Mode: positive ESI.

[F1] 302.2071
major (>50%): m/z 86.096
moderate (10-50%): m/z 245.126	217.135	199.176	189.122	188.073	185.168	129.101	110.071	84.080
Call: Tentative composition C14H28N3O4+. Elutes at 85 s.
Chance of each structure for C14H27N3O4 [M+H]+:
0.14 Leu-Gly-Ile, CCC(C)C(NC(=O)CNC(=O)C(N)CC(C)C)C(=O)O
0.10 Ile-Gly-Ile, CCC(C)C(N)C(=O)NCC(=O)NC(C(=O)O)C(C)CC
0.08 Leu-Ile-Gly, CCC(C)C(NC(=O)C(N)CC(C)C)C(=O)NCC(=O)O
0.07 Leu-Val-Ala, CC(C)CC(N)C(=O)NC(C(=O)NC(C)C(=O)O)C(C)C
0.61 not listed

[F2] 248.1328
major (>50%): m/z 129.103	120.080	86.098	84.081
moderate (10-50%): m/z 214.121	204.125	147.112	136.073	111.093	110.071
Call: Fragments with one fitting formula: 110.071 C5H8N3+, 84.081 C5H10N+. Elutes at 46 s.

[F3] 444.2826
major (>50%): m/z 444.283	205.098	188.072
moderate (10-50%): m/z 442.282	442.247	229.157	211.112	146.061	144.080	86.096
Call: Likely formula C20H37N5O6 ([M+H]+, ion C20H38N5O6+). This scan alone may not settle the call. Elutes at 79 s.

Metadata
Organism: Eggerthella lenta
MS platform: maXis
Preparation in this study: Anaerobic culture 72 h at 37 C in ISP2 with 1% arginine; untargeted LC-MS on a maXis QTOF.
Study design: Thirty isolates of Eggerthella lenta and a few related species were grown for 72 h in ISP2 medium with 1% arginine under anaerobic conditions. Each isolate was analysed in triplicate by untargeted LC-MS, with blanks included. The design compares metabolite profiles across strains.
Setting: anaerobic, 37 C
Medium: ISP2 with 1% arginine
Time: 72 h
Method: maXis
Strain: 1160AFAAUCSF
Title: UCSF E lenta cultures of 30 isolates
Accession: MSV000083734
